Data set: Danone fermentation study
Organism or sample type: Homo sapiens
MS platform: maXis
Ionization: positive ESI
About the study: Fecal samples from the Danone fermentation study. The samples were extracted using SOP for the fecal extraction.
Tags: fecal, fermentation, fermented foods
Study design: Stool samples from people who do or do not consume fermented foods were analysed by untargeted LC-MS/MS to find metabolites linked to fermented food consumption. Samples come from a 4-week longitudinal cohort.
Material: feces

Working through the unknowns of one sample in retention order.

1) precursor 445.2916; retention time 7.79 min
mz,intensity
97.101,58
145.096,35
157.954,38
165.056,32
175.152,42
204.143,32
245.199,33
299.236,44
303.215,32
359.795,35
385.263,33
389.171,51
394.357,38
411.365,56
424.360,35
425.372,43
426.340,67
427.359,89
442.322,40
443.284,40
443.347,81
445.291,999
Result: Ion formula probably C25H42NaO5+. This ion alone may not settle the call.

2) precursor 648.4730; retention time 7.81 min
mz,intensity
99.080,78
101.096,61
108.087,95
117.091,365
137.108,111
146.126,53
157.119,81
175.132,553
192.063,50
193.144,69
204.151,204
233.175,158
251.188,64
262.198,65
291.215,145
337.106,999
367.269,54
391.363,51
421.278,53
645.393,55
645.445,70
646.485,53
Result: Fragments with one fitting formula: 117.091 C6H13O2+, 101.096 C6H13O+, 99.080 C6H11O+. No confident formula. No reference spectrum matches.

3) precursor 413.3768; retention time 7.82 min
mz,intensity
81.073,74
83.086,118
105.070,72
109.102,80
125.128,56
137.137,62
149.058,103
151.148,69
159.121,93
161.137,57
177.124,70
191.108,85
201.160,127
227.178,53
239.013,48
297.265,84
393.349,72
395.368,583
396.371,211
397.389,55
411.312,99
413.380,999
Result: Fragments with one fitting formula: 151.148 C11H19+, 105.070 C8H9+, 83.086 C6H11+. No confident formula. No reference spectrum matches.

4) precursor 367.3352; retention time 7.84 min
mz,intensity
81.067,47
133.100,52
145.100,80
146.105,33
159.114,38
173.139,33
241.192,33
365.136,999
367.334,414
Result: Ion formula C27H43+; adduct and structure open. This scan alone may not settle the call. Much of the strong signal is not assigned to this ion.

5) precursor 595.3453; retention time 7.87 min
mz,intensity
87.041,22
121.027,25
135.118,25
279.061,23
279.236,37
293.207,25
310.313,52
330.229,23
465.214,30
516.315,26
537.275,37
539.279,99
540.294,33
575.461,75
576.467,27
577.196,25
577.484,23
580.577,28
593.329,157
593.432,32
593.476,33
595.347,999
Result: Ion formula probably C30H52NaO10+. This ion alone may not settle the call.

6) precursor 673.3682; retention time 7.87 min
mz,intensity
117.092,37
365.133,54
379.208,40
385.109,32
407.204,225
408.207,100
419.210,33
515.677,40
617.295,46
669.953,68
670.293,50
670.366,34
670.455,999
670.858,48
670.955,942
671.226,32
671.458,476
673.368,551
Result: Ion formula probably C39H54NaO8+. This ion alone may not settle the call. Much of the strong signal is not assigned to this ion.

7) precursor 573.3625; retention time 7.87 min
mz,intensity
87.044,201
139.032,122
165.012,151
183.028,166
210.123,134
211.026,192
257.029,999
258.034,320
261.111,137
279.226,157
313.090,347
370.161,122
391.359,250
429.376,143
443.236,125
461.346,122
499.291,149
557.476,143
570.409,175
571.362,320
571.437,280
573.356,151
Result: Ion formula probably C30H53O10+. This scan alone may not settle the call.

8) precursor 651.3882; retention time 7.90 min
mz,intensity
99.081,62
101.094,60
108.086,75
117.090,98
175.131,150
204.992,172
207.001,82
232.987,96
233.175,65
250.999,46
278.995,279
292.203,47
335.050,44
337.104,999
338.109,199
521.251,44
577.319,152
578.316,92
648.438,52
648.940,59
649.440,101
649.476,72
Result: Ion formula probably C39H55O8+. This scan alone may not settle the call.

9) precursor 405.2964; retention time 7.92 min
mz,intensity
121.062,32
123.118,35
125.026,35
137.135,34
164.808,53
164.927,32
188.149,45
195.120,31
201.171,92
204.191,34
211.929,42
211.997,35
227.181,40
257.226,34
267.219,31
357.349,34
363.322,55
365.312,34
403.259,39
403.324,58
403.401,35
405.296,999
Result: Ion formula C23H42NaO4+; adduct and structure open. This ion alone may not settle the call.

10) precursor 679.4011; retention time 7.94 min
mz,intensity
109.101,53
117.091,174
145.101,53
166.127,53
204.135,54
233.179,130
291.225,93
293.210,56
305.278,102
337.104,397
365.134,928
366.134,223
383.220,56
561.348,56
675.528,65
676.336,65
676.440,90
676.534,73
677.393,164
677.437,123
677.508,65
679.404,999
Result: Ion formula probably C37H59O11+. This scan alone may not settle the call.

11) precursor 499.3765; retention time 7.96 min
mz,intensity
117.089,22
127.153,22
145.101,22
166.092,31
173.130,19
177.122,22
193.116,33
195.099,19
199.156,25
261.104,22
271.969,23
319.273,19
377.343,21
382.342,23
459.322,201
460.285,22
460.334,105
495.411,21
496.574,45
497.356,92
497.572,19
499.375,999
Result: Ion formula probably C32H51O4+. This scan alone may not settle the call.

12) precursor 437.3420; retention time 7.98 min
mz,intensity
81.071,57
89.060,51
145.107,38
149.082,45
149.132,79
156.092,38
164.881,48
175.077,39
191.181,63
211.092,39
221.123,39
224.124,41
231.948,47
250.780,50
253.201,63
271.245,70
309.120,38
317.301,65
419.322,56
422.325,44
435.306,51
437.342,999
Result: Ion formula probably C30H45O2+. This scan alone may not settle the call.

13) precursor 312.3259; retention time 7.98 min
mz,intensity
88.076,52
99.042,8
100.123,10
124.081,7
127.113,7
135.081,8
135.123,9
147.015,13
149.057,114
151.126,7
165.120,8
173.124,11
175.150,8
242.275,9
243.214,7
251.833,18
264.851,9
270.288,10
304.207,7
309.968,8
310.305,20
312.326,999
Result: Ion formula C20H42NO+; adduct and structure open. This scan alone may not settle the call.

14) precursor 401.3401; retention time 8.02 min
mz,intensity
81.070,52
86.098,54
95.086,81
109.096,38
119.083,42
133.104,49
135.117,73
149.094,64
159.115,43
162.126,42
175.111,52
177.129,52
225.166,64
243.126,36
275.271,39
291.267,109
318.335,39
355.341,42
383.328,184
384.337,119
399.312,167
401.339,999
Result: Mass differences fit H2O to 383.328. Fragments with one fitting formula: 135.117 C10H15+, 95.086 C7H11+, 81.070 C6H9+. No confident formula. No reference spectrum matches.

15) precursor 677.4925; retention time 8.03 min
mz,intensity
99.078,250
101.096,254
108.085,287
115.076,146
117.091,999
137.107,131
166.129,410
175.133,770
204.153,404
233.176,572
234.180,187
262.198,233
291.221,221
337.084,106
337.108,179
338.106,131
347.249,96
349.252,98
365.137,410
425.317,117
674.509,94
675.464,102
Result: Fragments with one fitting formula: 137.107 C8H13N2+, 115.076 C6H11O2+, 101.096 C6H13O+. No confident formula. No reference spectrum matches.

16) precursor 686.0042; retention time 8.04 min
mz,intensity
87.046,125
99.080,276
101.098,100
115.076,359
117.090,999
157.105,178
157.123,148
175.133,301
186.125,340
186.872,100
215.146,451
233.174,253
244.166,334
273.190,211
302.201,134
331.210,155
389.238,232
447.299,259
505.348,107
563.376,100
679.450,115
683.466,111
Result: Fragments with one fitting formula: 157.123 C9H17O2+, 115.076 C6H11O2+. No confident formula. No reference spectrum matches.

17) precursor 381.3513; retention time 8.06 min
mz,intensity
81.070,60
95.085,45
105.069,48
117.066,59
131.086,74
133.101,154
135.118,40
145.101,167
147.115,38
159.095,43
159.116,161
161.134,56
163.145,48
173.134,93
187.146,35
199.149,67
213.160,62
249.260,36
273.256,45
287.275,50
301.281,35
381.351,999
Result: Ion formula probably C28H45+.

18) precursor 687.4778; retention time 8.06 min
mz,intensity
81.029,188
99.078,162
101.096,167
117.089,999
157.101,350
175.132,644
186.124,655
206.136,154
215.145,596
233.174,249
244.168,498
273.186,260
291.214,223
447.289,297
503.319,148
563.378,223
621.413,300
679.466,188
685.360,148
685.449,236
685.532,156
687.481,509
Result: Fragments with one fitting formula: 157.101 C12H13+, 101.096 C6H13O+. No confident formula. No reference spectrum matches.

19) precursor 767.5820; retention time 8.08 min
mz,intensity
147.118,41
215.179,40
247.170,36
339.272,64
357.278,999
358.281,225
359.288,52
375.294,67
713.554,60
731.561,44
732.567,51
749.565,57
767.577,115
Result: Tentatively CC(CCC(=O)OC(=O)CCC(C)C1CCC2C3C(O)CC4CC(O)CCC4(C)C3CCC12C)C1CCC2C3C(O)CC4CC(O)CCC4(C)C3CCC12C or a related isomer (C48H78O7, [M+H]+). Class: Steroids and steroid derivatives. This scan alone may not settle the call. (p = 0.69).
Fragment ions: 357.278 C24H37O2+ | 731.561 C48H75O5+ | 767.577 C48H79O7+ (precursor)

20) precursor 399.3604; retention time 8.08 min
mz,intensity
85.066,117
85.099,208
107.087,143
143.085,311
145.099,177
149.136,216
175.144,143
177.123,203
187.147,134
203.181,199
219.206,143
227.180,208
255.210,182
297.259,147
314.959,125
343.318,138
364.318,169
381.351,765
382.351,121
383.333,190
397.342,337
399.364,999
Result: Ion formula probably C28H47O+.

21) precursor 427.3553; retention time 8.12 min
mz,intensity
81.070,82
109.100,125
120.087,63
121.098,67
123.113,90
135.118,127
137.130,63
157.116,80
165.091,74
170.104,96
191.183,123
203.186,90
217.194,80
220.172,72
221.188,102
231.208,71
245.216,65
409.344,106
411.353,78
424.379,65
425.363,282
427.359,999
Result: Ion formula probably C29H47O2+. This scan alone may not settle the call.

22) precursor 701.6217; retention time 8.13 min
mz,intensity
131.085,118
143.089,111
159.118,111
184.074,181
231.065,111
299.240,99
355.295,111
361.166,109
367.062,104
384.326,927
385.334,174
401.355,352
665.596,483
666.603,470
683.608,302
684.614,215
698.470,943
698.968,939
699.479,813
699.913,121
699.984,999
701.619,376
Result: Ion formula probably C44H81N2O4+.
